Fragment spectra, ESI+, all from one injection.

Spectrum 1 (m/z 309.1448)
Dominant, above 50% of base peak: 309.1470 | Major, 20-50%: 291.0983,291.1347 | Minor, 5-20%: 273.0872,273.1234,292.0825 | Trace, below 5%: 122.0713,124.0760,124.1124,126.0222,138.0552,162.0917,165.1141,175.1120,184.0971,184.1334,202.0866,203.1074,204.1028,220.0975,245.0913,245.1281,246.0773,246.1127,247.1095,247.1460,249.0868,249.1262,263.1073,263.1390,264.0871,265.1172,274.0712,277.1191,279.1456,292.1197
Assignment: Mass differences fit H2O to 291.1347, 2 H2O to 273.1234, CH2O2 to 263.1390. Small ions: 138.0552 C7H8NO2+, 124.1124 C8H14N+, 124.0760 C7H10NO+, 122.0713 C6H8N3+. No formula scored well. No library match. tR 130 s.

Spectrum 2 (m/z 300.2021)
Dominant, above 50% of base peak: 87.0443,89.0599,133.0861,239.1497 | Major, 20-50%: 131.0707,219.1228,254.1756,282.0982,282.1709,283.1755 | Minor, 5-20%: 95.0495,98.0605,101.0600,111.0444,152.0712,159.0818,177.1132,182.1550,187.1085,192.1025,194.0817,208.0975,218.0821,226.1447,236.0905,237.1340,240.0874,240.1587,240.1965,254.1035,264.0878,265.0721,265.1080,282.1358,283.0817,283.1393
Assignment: Tentatively Hexaethylene glycol, OCCOCCOCCOCCOCCOCCO (C12H26O7, [M+NH4]+). Likely class: Organooxygen compounds. tR 133 s.
Ranked candidates for C12H26O7 [M+NH4]+: Hexaethylene glycol, OCCOCCOCCOCCOCCOCCO 0.62; not listed 0.38
Peaks: 87.0443 C4H7O2+; 89.0599 C4H9O2+; 95.0495 C6H7O+; 101.0600 C5H9O2+; 111.0444 C6H7O2+; 131.0707 C6H11O3+; 133.0861 C6H13O3+; 152.0712 C8H10NO2+; 182.1550 C11H20NO+; 219.1228 C10H19O5+; 237.1340 C10H21O6+; 239.1497 C10H23O6+; 283.1755 C12H27O7+

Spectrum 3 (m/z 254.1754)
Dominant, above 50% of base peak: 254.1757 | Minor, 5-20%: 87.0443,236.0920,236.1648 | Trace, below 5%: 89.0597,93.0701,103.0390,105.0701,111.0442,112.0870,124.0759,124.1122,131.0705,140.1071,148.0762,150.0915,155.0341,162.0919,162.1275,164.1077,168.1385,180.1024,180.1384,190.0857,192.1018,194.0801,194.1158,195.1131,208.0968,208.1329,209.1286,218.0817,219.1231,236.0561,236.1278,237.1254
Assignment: Tentative composition C14H24NO3+. tR 134 s.
Peaks: 87.0443 C4H7O2+; 93.0701 C7H9+; 103.0390 C4H7O3+; 105.0701 C8H9+; 111.0442 C6H7O2+; 124.0759 C7H10NO+; 124.1122 C8H14N+; 131.0705 C6H11O3+; 140.1071 C8H14NO+; 150.0915 C9H12NO+; 162.1275 C11H16N+; 164.1077 C10H14NO+; 168.1385 C10H18NO+; 180.1024 C10H14NO2+; 180.1384 C11H18NO+; 192.1018 C11H14NO2+; 208.1329 C12H18NO2+; 236.1648 C14H22NO2+; 254.1757 precursor

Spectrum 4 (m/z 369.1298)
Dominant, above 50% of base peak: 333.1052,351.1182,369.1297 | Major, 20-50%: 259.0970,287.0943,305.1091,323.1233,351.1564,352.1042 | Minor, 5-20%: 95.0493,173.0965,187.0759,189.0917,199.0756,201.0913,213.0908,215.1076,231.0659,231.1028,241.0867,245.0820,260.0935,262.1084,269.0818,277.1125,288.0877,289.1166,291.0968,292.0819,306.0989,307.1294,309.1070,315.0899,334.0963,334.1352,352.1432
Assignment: Composition C16H21N2O8+; not identified further. This scan alone may not settle the call. tR 137 s.
Peaks: 95.0493 C6H7O+; 173.0965 C12H13O+; 187.0759 C12H11O2+; 189.0917 C12H13O2+; 199.0756 C13H11O2+; 201.0913 C13H13O2+; 213.0908 C14H13O2+; 215.1076 C14H15O2+; 231.0659 C13H11O4+; 231.1028 C14H15O3+; 241.0867 C15H13O3+; 245.0820 C14H13O4+; 259.0970 C15H15O4+; 262.1084 C14H16NO4+; 288.0877 C15H14NO5+; 289.1166 C12H19NO7+•; 291.0968 C14H15N2O5+; 292.0819 C14H14NO6+; 306.0989 C15H16NO6+; 307.1294 C15H19N2O5+; 323.1233 C15H19N2O6+; 351.1182 C16H19N2O7+; 352.1042 C16H18NO8+; 369.1297 precursor

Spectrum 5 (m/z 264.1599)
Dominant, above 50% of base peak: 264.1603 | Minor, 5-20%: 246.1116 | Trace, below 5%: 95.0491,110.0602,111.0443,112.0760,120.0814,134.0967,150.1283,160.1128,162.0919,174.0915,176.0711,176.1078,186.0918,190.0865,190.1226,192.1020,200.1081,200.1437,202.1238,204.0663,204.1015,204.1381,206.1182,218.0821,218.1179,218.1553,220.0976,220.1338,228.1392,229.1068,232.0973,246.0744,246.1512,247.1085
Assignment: Tentative composition C15H22NO3+. tR 139 s.
Peaks: 95.0491 C6H7O+; 110.0602 C6H8NO+; 111.0443 C6H7O2+; 112.0760 C6H10NO+; 120.0814 C8H10N+; 134.0967 C9H12N+; 150.1283 C10H16N+; 160.1128 C11H14N+; 162.0919 C10H12NO+; 174.0915 C11H12NO+; 176.0711 C10H10NO2+; 176.1078 C11H14NO+; 186.0918 C12H12NO+; 190.0865 C11H12NO2+; 190.1226 C12H16NO+; 192.1020 C11H14NO2+; 200.1081 C13H14NO+; 200.1437 C14H18N+; 202.1238 C13H16NO+; 204.1015 C12H14NO2+; 204.1381 C13H18NO+; 206.1182 C12H16NO2+; 218.1179 C13H16NO2+; 220.0976 C12H14NO3+; 220.1338 C13H18NO2+; 228.1392 C15H18NO+; 264.1603 precursor

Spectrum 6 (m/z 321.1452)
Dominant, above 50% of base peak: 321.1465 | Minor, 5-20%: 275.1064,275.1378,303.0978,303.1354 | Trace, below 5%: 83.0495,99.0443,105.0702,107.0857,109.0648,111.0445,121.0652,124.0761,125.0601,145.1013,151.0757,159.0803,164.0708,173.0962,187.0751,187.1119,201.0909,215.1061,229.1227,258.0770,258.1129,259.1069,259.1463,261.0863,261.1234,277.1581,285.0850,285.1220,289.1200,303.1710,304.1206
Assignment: Tentative composition C16H21N2O5+. This scan alone may not settle the call. tR 143 s.

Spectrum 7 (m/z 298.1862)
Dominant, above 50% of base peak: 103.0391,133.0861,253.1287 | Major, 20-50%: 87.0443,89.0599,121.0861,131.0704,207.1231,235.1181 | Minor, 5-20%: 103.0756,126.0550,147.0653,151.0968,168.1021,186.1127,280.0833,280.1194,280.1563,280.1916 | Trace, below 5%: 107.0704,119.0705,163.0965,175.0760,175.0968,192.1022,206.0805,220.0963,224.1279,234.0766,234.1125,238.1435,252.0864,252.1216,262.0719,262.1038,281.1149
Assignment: Likely formula C12H24O7 ([M+NH4]+, ion C12H28NO7+). tR 148 s.
Ranked candidates for C12H24O7 [M+NH4]+: CCOC(=O)COCCOCCOCCOCCO 0.26; not listed 0.74
Peaks: 87.0443 C4H7O2+; 89.0599 C4H9O2+; 103.0391 C4H7O3+; 103.0756 C5H11O2+; 121.0861 C5H13O3+; 131.0704 C6H11O3+; 133.0861 C6H13O3+; 147.0653 C6H11O4+; 151.0968 C6H15O4+; 168.1021 C9H14NO2+; 186.1127 C9H16NO3+; 207.1231 C9H19O5+; 235.1181 C10H19O6+; 253.1287 C10H21O7+

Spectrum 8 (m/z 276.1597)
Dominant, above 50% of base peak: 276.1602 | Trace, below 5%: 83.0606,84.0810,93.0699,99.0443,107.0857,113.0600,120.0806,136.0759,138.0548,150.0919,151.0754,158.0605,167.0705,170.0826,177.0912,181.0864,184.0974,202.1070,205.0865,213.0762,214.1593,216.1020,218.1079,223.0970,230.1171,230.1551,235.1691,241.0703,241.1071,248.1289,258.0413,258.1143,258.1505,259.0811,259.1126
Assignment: Composition C16H22NO3+; not identified further. tR 149 s.
Peaks: 84.0810 C5H10N+; 93.0699 C7H9+; 99.0443 C5H7O2+; 107.0857 C8H11+; 113.0600 C6H9O2+; 120.0806 C8H10N+; 136.0759 C8H10NO+; 138.0548 C7H8NO2+; 150.0919 C9H12NO+; 151.0754 C9H11O2+; 158.0605 C10H8NO+; 167.0705 C9H11O3+; 177.0912 C11H13O2+; 181.0864 C10H13O3+; 184.0974 C9H14NO3+; 205.0865 C12H13O3+; 214.1593 C15H20N+; 216.1020 C13H14NO2+; 230.1171 C14H16NO2+; 230.1551 C15H20NO+; 248.1289 C14H18NO3+; 276.1602 precursor

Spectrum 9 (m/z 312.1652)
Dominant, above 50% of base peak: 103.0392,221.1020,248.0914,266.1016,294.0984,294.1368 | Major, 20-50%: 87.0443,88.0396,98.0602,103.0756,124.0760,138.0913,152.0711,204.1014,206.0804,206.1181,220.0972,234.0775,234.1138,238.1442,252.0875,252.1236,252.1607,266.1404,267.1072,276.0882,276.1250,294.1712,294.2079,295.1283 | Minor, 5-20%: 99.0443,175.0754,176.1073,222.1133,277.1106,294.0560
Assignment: Composition C12H26NO8+; not identified further. This scan alone may not settle the call. tR 149 s.

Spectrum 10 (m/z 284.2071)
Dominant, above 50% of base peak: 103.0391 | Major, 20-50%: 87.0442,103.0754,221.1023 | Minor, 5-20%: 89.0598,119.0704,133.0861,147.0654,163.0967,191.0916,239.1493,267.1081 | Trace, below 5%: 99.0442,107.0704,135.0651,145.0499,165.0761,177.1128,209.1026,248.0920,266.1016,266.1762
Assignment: Tentative composition C12H30NO6+. tR 152 s.
Peaks: 87.0442 C4H7O2+; 89.0598 C4H9O2+; 103.0391 C4H7O3+; 103.0754 C5H11O2+; 107.0704 C4H11O3+; 119.0704 C5H11O3+; 133.0861 C6H13O3+; 147.0654 C6H11O4+; 239.1493 C10H23O6+

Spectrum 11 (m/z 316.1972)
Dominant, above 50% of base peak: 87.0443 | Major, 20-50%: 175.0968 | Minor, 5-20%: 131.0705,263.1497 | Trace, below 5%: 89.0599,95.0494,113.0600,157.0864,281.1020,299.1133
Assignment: Tentative composition C12H30NO8+. tR 153 s.
Peaks: 87.0443 C4H7O2+; 131.0705 C6H11O3+; 263.1497 C12H23O6+

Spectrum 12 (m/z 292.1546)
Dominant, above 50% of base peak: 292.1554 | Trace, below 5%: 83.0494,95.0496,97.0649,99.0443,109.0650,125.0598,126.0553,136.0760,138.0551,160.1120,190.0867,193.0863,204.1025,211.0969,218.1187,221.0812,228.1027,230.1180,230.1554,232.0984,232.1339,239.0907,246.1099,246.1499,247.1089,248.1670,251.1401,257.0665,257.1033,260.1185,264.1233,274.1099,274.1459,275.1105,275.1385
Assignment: Likely formula C16H21NO4 ([M+H]+, ion C16H22NO4+). tR 153 s.
Ranked candidates for C16H21NO4 [M+H]+: 4-cyano-4-(3,4-dimethoxyphenyl)-5-methylhexanoic acid, COc1ccc(C(C#N)(CCC(=O)O)C(C)C)cc1OC 0.37; CCN(CC)c1ccc2c(c1)OC(=O)C(CC(=O)O)C2C 0.10; not listed 0.53
Peaks: 83.0494 C5H7O+; 95.0496 C6H7O+; 97.0649 C6H9O+; 99.0443 C5H7O2+; 109.0650 C7H9O+; 125.0598 C7H9O2+; 126.0553 C6H8NO2+; 136.0760 C8H10NO+; 138.0551 C7H8NO2+; 160.1120 C11H14N+; 190.0867 C11H12NO2+; 193.0863 C11H13O3+; 204.1025 C12H14NO2+; 211.0969 C11H15O4+; 218.1187 C13H16NO2+; 221.0812 C12H13O4+; 228.1027 C14H14NO2+; 230.1180 C14H16NO2+; 232.1339 C14H18NO2+; 246.1499 C15H20NO2+; 264.1233 C14H18NO4+; 292.1554 precursor

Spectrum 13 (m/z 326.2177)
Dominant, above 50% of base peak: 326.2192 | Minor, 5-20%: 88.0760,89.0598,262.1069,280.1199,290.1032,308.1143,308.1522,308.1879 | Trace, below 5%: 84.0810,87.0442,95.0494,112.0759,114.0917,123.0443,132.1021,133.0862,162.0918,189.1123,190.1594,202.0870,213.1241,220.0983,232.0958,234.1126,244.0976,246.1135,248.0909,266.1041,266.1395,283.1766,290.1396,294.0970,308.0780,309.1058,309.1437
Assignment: Composition C14H32NO7+; not identified further. This scan alone may not settle the call. tR 155 s.

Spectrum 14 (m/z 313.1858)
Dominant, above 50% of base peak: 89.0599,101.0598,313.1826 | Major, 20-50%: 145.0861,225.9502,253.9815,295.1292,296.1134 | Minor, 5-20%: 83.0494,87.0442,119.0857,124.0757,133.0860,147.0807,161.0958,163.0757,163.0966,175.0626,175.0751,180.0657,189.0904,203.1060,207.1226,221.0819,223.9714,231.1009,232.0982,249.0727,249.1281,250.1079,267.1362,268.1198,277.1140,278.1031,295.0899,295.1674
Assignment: Small ions: 133.0860 C6H13O3+, 124.0757 C7H10NO+, 101.0598 C5H9O2+, 89.0599 C4H9O2+, 87.0442 C4H7O2+, 83.0494 C5H7O+. Often a marker: 133.0860 (polyethylene glycol unit), 89.0599 (polyethylene glycol unit); isomers are possible. No formula scored well. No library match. tR 157 s.

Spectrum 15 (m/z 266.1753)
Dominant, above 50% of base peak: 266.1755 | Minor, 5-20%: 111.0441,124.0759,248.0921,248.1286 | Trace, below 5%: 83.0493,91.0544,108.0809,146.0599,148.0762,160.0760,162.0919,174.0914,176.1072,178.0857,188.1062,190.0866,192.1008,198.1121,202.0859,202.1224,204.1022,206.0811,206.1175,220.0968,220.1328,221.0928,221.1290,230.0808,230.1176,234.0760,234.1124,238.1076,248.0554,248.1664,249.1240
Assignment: Tentative composition C15H24NO3+. tR 158 s.

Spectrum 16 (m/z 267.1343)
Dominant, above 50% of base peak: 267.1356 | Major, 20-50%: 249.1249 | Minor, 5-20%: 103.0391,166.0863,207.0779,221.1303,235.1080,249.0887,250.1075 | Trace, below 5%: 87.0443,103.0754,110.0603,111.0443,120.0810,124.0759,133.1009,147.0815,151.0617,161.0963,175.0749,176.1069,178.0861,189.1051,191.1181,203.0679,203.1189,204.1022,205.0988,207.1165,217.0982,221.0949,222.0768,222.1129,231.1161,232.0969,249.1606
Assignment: Likely formula C13H18N2O4 ([M+H]+, ion C13H19N2O4+). tR 158 s.
Peaks: 87.0443 C4H7O2+; 103.0391 C4H7O3+; 103.0754 C5H11O2+; 110.0603 C6H8NO+; 111.0443 C6H7O2+; 120.0810 C8H10N+; 124.0759 C7H10NO+; 133.1009 C10H13+; 147.0815 C10H11O+; 161.0963 C11H13O+; 166.0863 C9H12NO2+; 175.0749 C11H11O2+; 176.1069 C11H14NO+; 178.0861 C10H12NO2+; 191.1181 C11H15N2O+; 203.1189 C12H15N2O+; 204.1022 C12H14NO2+; 217.0982 C12H13N2O2+; 222.0768 C11H12NO4+; 222.1129 C12H16NO3+; 232.0969 C13H14NO3+; 235.1080 C12H15N2O3+; 250.1075 C13H16NO4+; 267.1356 precursor

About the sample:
Source given for the study: environmental samples
MS platform: Q Exactive
Preparation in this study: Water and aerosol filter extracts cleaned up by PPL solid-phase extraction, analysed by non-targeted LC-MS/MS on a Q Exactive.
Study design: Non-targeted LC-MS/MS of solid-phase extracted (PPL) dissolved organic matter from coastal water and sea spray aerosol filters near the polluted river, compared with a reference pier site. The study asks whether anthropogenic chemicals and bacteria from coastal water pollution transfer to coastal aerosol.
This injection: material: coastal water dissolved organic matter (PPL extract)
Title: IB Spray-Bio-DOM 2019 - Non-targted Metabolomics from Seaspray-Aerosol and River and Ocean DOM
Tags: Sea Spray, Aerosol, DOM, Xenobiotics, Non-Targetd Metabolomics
